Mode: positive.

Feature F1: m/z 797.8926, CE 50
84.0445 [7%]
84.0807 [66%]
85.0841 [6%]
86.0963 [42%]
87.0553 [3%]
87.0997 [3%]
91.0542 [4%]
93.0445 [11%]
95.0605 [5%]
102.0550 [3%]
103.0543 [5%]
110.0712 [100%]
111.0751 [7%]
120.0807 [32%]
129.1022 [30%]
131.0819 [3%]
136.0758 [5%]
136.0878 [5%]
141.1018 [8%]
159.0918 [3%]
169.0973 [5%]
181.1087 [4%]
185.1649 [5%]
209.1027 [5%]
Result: Small ions: 141.1018 C7H13N2O+, 136.0758 C8H10NO+, 129.1022 C6H13N2O+, 120.0807 C8H10N+, 110.0712 C5H8N3+, 95.0605 C5H7N2+, 93.0445 C5H5N2+, 86.0963 C5H12N+, 84.0807 C5H10N+, 84.0445 C4H6NO+. No confident formula. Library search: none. The spectrum may be mixed. Observed at 17.3 min.

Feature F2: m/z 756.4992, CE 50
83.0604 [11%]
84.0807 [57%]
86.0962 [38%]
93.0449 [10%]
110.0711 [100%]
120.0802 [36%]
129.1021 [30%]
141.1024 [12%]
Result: Small ions: 141.1024 C7H13N2O+, 129.1021 C6H13N2O+, 120.0802 C8H10N+, 110.0711 C5H8N3+, 93.0449 C5H5N2+, 86.0962 C5H12N+, 84.0807 C5H10N+, 83.0604 C4H7N2+. No confident formula. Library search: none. The spectrum may be mixed. Observed at 17.3 min.

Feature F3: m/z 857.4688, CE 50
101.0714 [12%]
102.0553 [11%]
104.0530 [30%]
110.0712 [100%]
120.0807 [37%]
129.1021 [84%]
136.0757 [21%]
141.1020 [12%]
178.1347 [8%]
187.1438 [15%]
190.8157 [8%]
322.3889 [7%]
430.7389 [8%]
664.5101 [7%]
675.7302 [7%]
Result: Small ions: 141.1020 C7H13N2O+, 136.0757 C8H10NO+, 129.1021 C6H13N2O+, 120.0807 C8H10N+, 110.0712 C5H8N3+, 102.0553 C4H8NO2+. No confident formula. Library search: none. The spectrum may be mixed. Observed at 17.3 min.

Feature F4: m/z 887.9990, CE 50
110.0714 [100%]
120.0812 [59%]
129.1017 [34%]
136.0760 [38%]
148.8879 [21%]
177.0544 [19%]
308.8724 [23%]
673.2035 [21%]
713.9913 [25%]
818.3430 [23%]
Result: Small ions: 136.0760 C8H10NO+, 129.1017 C6H13N2O+, 110.0714 C5H8N3+. No confident formula. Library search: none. The spectrum may be mixed. Observed at 17.3 min.

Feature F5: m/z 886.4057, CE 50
93.0448 [10%] [C5H5N2+]
103.0543 [9%] [C8H7+]
110.0712 [100%] [C5H8N3+]
120.0807 [51%] [C8H10N+]
129.1024 [42%] [C6H13N2O+]
136.0758 [25%] [C8H10NO+]
141.1019 [8%] [C7H13N2O+]
159.0907 [7%] [C10H11N2+]
164.1960 [7%]
228.1049 [6%]
404.9480 [7%]
435.3178 [6%]
Result: Ion formula probably C44H56N9O11+. Estimated probability 0.68. The spectrum may be mixed. Observed at 17.3 min.

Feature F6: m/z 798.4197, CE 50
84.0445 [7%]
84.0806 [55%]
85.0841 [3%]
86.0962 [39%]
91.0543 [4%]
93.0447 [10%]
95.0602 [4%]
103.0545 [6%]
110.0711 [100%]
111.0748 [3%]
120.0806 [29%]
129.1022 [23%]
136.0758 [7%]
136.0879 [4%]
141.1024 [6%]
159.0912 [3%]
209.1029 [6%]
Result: Small ions: 141.1024 C7H13N2O+, 136.0758 C8H10NO+, 129.1022 C6H13N2O+, 120.0806 C8H10N+, 110.0711 C5H8N3+, 103.0545 C8H7+, 93.0447 C5H5N2+, 86.0962 C5H12N+, 84.0806 C5H10N+, 84.0445 C4H6NO+. No confident formula. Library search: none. The spectrum may be mixed. Observed at 17.3 min.

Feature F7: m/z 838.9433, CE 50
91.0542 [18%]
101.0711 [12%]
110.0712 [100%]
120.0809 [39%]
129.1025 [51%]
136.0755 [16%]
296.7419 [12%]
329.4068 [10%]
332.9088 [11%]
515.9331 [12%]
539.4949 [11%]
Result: Small ions: 136.0755 C8H10NO+, 129.1025 C6H13N2O+, 120.0809 C8H10N+, 110.0712 C5H8N3+, 101.0711 C4H9N2O+, 91.0542 C7H7+. No confident formula. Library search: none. The spectrum may be mixed. Observed at 17.3 min.

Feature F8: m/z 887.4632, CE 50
93.0445 [23%] [C5H5N2+]
94.1013 [16%]
110.0711 [100%] [C5H8N3+]
120.0808 [24%] [C8H10N+]
129.1019 [27%] [C6H13N2O+]
Result: Likely Examorelin, Cc1[nH]c2ccccc2c1CC(NC(=O)C(N)Cc1cnc[nH]1)C(=O)NC(C)C(=O)NC(Cc1c[nH]c2ccccc12)C(=O)NC(Cc1ccccc1)C(=O)NC(CCCCN)C(N)=O or a close isomer (C47H58N12O6, [M+H]+). This scan alone may not settle the call. Estimated probability 0.76. The spectrum may be mixed. Observed at 17.3 min.
Possible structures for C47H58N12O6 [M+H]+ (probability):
  Examorelin, Cc1[nH]c2ccccc2c1CC(NC(=O)C(N)Cc1cnc[nH]1)C(=O)NC(C)C(=O)NC(Cc1c[nH]c2ccccc12)C(=O)NC(Cc1ccccc1)C(=O)NC(CCCCN)C(N)=O: 76%
  not listed: 24%

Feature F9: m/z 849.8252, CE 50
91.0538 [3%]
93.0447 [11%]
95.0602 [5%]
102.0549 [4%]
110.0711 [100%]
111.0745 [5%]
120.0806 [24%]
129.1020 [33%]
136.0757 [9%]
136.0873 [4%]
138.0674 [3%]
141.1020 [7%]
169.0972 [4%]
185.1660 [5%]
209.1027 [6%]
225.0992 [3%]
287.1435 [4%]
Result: Small ions: 141.1020 C7H13N2O+, 136.0757 C8H10NO+, 129.1020 C6H13N2O+, 120.0806 C8H10N+, 110.0711 C5H8N3+, 93.0447 C5H5N2+. No confident formula. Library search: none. Observed at 17.3 min.

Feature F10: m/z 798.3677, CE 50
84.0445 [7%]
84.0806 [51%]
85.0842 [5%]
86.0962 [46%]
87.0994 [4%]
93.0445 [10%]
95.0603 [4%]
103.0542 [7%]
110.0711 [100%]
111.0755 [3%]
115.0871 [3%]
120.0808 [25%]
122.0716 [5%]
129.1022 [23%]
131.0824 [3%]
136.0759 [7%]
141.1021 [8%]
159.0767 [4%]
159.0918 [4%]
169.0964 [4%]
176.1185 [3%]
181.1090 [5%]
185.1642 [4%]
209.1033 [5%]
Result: Small ions: 141.1021 C7H13N2O+, 136.0759 C8H10NO+, 129.1022 C6H13N2O+, 120.0808 C8H10N+, 110.0711 C5H8N3+, 103.0542 C8H7+, 93.0445 C5H5N2+, 86.0962 C5H12N+, 84.0806 C5H10N+, 84.0445 C4H6NO+. No confident formula. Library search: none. The spectrum may be mixed. Observed at 17.3 min.

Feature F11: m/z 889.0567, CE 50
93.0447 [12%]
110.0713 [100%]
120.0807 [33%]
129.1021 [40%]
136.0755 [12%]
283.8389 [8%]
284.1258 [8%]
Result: Small ions: 136.0755 C8H10NO+, 129.1021 C6H13N2O+, 120.0807 C8H10N+, 110.0713 C5H8N3+, 93.0447 C5H5N2+. No confident formula. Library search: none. The spectrum may be mixed. Observed at 17.3 min.

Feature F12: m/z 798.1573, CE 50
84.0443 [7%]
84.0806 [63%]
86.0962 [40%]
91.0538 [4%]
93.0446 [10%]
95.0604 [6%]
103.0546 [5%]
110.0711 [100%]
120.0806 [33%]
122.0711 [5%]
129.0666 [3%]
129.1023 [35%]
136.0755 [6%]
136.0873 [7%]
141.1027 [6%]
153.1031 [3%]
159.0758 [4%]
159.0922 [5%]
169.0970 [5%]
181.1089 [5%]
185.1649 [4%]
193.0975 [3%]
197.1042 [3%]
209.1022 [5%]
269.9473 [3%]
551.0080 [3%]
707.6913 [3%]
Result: Small ions: 136.0755 C8H10NO+, 129.1023 C6H13N2O+, 122.0711 C6H8N3+, 120.0806 C8H10N+, 110.0711 C5H8N3+, 95.0604 C5H7N2+, 93.0446 C5H5N2+, 86.0962 C5H12N+, 84.0806 C5H10N+, 84.0443 C4H6NO+. No confident formula. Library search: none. The spectrum may be mixed. Observed at 17.3 min.

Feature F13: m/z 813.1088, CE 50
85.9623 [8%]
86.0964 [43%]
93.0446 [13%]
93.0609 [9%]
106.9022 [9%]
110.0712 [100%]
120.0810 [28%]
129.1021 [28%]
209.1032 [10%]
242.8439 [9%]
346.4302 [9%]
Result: Small ions: 129.1021 C6H13N2O+, 120.0810 C8H10N+, 110.0712 C5H8N3+, 93.0446 C5H5N2+, 86.0964 C5H12N+. No confident formula. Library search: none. The spectrum may be mixed. Observed at 17.3 min.

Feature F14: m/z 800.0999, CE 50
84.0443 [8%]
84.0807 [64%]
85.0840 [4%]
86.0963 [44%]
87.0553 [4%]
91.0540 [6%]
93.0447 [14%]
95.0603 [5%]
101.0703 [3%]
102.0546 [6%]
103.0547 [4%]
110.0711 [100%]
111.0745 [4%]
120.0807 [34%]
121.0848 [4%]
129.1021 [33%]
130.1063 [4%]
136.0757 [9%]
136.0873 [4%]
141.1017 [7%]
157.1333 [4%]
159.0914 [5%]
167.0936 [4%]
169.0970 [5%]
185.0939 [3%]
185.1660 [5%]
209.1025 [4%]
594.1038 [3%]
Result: Small ions: 159.0914 C10H11N2+, 141.1017 C7H13N2O+, 136.0757 C8H10NO+, 129.1021 C6H13N2O+, 120.0807 C8H10N+, 110.0711 C5H8N3+, 102.0546 C4H8NO2+, 93.0447 C5H5N2+, 91.0540 C7H7+, 86.0963 C5H12N+, 84.0807 C5H10N+, 84.0443 C4H6NO+. No confident formula. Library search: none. The spectrum may be mixed. Observed at 17.3 min.

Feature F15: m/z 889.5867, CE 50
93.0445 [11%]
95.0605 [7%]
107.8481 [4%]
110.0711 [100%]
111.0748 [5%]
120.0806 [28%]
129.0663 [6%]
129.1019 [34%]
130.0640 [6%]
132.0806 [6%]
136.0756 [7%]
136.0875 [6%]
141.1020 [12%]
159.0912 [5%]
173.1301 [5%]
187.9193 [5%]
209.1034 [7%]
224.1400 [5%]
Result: Small ions: 159.0912 C10H11N2+, 141.1020 C7H13N2O+, 136.0756 C8H10NO+, 132.0806 C9H10N+, 129.1019 C6H13N2O+, 120.0806 C8H10N+, 110.0711 C5H8N3+, 95.0605 C5H7N2+, 93.0445 C5H5N2+. No confident formula. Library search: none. The spectrum may be mixed. Observed at 17.3 min.

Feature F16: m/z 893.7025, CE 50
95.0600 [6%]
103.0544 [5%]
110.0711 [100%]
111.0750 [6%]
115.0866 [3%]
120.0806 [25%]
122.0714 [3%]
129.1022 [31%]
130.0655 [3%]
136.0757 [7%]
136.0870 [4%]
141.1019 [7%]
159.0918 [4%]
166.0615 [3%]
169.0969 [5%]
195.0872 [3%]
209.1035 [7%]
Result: Small ions: 169.0969 C8H13N2O2+, 141.1019 C7H13N2O+, 136.0757 C8H10NO+, 129.1022 C6H13N2O+, 120.0806 C8H10N+, 110.0711 C5H8N3+, 95.0600 C5H7N2+. No confident formula. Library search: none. The spectrum may be mixed. Observed at 17.3 min.

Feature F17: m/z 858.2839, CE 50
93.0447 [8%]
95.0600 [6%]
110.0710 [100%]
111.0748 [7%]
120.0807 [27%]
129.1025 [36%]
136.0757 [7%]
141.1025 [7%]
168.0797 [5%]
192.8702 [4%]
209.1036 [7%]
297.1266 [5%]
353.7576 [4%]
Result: Small ions: 141.1025 C7H13N2O+, 136.0757 C8H10NO+, 129.1025 C6H13N2O+, 120.0807 C8H10N+, 110.0710 C5H8N3+, 95.0600 C5H7N2+, 93.0447 C5H5N2+. No confident formula. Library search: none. The spectrum may be mixed. Observed at 17.3 min.

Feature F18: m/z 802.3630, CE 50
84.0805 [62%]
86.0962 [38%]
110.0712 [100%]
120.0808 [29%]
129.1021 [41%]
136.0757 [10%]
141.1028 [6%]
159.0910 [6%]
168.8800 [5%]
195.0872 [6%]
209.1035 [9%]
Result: Small ions: 136.0757 C8H10NO+, 129.1021 C6H13N2O+, 120.0808 C8H10N+, 110.0712 C5H8N3+, 86.0962 C5H12N+, 84.0805 C5H10N+. No confident formula. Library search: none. The spectrum may be mixed. Observed at 17.3 min.

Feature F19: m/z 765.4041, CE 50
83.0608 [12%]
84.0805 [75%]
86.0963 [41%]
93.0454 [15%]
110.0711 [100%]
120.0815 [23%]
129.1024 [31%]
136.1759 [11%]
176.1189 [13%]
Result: Small ions: 129.1024 C6H13N2O+, 110.0711 C5H8N3+, 86.0963 C5H12N+, 84.0805 C5H10N+. No confident formula. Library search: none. The spectrum may be mixed. Observed at 17.3 min.

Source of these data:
Organism or sample type: Homo sapiens (uninfected)
Instrument: Thermo Orbitrap Exploris 240
Time: 8 h
Health: uninfected
Dose: 41 µM
Material: red blood cells
This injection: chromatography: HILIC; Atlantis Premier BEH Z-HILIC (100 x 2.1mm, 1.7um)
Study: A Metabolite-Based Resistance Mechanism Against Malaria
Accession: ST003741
